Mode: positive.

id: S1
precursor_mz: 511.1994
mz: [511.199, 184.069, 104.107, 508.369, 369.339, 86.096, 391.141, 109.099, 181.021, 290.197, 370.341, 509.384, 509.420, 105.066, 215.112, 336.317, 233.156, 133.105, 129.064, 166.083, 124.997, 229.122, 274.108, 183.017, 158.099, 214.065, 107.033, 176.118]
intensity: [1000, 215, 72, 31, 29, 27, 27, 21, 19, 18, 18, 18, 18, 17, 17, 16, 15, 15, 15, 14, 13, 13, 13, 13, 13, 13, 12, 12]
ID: Small ions: 105.066 C3H9N2O2+, 104.107 C5H14NO+, 86.096 C5H12N+. RT 7.6 min.

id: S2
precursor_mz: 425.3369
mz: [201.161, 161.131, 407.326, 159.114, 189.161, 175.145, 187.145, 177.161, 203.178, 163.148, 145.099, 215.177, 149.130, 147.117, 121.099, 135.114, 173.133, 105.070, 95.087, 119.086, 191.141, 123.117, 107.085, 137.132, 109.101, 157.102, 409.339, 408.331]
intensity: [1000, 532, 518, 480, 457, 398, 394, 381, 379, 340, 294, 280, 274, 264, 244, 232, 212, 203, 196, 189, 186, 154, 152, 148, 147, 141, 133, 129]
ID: Mass differences fit H2O to 407.326. Small ions: 173.133 C13H17+, 163.148 C12H19+, 147.117 C11H15+. RT 8.4 min.

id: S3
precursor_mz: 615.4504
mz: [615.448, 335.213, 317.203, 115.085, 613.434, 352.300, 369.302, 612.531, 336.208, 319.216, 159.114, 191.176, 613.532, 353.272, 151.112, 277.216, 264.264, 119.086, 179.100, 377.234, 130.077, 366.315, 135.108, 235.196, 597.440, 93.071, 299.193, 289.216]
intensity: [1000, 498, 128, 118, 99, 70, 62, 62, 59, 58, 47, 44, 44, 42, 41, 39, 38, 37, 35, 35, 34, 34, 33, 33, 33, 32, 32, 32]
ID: Small ions: 151.112 C10H15O+, 119.086 C9H11+. RT 8.8 min.

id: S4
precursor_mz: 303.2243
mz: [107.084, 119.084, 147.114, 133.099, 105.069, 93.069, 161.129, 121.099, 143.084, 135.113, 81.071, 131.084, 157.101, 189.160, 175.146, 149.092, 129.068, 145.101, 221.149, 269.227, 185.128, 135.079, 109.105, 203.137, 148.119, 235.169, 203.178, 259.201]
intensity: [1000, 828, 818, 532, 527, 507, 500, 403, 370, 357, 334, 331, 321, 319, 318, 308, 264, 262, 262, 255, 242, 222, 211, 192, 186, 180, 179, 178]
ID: Unassigned. RT 8.0 min.

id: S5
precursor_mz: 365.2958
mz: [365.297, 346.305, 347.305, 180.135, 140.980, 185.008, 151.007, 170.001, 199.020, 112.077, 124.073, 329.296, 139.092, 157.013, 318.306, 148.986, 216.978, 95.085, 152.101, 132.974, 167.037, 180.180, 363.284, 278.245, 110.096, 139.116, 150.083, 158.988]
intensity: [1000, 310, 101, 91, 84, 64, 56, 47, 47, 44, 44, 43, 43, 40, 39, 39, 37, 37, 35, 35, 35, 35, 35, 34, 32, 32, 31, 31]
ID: Small ions: 110.096 C7H12N+, 95.085 C7H11+. RT 8.3 min.

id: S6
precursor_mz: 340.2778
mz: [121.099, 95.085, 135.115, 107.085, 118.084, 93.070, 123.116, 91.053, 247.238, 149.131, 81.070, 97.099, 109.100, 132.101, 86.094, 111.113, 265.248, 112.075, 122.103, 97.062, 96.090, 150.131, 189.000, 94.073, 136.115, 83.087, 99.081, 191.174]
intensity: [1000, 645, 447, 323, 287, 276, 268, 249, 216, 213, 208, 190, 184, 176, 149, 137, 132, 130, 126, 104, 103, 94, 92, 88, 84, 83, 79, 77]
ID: Small ions: 107.085 C8H11+, 95.085 C7H11+, 93.070 C7H9+. RT 7.6 min.

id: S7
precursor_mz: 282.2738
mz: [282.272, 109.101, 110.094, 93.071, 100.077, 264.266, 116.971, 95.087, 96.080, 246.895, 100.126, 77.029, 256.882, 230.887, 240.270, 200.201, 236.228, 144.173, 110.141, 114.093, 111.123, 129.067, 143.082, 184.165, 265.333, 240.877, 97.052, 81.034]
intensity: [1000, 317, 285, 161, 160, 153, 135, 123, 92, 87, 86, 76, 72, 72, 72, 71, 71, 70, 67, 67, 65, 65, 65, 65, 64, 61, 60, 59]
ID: Small ions: 81.034 C5H5O+. RT 8.6 min.

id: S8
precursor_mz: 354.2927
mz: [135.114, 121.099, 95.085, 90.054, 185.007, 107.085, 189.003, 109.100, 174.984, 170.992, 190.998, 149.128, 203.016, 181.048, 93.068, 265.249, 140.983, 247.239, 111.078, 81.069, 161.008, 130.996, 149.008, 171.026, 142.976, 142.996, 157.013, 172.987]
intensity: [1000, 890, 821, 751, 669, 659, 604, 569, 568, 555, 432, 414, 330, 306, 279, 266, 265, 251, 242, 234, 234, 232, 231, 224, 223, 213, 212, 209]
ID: Small ions: 107.085 C8H11+, 95.085 C7H11+, 90.054 C3H8NO2+. RT 7.8 min.

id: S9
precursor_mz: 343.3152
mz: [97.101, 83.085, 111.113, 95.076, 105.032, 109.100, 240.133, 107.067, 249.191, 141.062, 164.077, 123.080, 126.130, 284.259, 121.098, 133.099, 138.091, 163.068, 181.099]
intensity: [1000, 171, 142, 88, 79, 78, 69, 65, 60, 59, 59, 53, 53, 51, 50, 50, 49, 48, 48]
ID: Small ions: 123.080 C8H11O+, 97.101 C7H13+, 83.085 C6H11+. RT 8.3 min.

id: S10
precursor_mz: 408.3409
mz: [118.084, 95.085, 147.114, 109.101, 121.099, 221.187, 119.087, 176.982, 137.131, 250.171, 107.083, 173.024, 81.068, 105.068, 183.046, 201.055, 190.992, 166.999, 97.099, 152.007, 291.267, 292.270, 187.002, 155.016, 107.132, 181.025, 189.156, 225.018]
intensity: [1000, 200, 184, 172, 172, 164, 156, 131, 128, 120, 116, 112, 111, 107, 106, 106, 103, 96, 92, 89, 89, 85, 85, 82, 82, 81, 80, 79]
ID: Small ions: 109.101 C8H13+, 95.085 C7H11+. RT 8.3 min.

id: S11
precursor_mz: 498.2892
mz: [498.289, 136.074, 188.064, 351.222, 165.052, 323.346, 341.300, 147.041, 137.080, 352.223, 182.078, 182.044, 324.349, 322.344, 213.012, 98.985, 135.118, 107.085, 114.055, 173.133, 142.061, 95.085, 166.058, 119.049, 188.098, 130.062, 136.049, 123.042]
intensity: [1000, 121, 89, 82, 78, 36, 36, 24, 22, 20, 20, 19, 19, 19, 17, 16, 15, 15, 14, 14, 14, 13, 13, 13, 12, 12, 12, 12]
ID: Small ions: 142.061 C5H8N3O2+, 114.055 C5H8NO2+, 107.085 C8H11+. RT 7.9 min.

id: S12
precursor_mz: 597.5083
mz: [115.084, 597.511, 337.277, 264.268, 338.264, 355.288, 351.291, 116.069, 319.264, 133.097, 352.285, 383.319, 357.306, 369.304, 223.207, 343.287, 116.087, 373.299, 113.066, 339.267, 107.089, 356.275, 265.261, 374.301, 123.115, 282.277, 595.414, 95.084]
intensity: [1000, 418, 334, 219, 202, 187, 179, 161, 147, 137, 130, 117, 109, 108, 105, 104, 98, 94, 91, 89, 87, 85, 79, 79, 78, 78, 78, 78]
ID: Small ions: 133.097 C5H13N2O2+. RT 8.6 min.

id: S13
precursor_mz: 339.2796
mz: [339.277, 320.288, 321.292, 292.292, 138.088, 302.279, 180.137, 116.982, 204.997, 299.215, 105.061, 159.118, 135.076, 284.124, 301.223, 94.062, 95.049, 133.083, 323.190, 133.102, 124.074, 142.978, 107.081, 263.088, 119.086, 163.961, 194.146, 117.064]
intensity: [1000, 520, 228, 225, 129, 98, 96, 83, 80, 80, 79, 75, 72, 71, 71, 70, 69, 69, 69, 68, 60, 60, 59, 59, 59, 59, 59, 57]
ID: Small ions: 133.102 C10H13+, 119.086 C9H11+, 107.081 C3H11N2O2+. RT 8.2 min.

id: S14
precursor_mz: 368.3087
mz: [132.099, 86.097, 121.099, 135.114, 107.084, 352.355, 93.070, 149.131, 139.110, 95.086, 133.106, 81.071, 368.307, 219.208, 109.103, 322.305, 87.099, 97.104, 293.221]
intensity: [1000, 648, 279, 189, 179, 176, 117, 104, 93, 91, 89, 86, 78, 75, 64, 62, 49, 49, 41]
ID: Small ions: 149.131 C11H17+, 93.070 C7H9+, 86.097 C5H12N+. RT 7.8 min.

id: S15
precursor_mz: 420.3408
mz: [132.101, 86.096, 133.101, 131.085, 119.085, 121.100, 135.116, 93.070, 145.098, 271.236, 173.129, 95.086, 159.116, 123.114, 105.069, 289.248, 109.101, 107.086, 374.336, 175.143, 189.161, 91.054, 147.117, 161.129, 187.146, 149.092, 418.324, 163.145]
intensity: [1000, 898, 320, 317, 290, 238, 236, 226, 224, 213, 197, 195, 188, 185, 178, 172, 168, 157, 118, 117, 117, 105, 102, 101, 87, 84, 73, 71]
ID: Mass differences fit CH2O2 to 374.336. Small ions: 133.101 C10H13+, 131.085 C10H11+, 86.096 C5H12N+. RT 8.3 min.

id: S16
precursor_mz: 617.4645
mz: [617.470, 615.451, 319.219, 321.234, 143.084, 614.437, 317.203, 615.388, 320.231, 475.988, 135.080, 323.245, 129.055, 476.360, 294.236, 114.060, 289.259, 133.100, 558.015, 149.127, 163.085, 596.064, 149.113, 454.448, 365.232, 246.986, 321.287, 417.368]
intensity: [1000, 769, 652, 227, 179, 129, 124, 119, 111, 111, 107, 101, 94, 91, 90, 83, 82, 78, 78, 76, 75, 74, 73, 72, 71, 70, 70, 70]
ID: Small ions: 133.100 C10H13+. RT 8.5 min.

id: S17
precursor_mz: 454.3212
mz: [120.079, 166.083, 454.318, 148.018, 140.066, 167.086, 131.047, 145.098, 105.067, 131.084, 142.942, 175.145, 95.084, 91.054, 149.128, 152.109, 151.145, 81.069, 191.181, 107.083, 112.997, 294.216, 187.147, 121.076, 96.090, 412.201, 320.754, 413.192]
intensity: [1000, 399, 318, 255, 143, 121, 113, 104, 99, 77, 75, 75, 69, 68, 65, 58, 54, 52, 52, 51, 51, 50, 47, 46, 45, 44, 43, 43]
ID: Small ions: 149.128 C6H17N2O2+, 91.054 C7H7+, 81.069 C6H9+. RT 8.2 min.

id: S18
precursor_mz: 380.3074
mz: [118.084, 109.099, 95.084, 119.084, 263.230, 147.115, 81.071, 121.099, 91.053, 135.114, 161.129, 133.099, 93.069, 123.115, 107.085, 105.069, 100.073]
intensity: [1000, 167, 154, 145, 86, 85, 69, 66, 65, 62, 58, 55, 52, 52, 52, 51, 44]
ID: Small ions: 107.085 C8H11+, 93.069 C7H9+, 91.053 C7H7+. RT 7.7 min.

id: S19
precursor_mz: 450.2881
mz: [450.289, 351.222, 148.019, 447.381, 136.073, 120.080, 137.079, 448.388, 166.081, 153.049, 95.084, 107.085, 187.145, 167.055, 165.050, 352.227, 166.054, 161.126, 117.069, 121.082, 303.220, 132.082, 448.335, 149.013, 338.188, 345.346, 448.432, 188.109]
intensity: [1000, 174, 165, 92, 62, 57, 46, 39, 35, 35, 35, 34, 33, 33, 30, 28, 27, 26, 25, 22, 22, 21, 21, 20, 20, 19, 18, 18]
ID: Small ions: 120.080 C8H10N+, 107.085 C8H11+. RT 7.7 min.

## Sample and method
Organism or sample type: Mus musculus
Instrument: impact
Study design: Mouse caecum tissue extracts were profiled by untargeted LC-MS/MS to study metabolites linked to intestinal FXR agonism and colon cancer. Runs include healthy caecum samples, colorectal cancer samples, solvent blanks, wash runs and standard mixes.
Run details: extract: methanol-water (1:1); health: healthy; material: caecum tissue; method: C18 RP-UHPLC, Bruker Maxis Impact, positive ESI
Data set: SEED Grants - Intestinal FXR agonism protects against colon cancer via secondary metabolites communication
Keywords: SEED Grants, Mouse, GNPS, Metabolomics
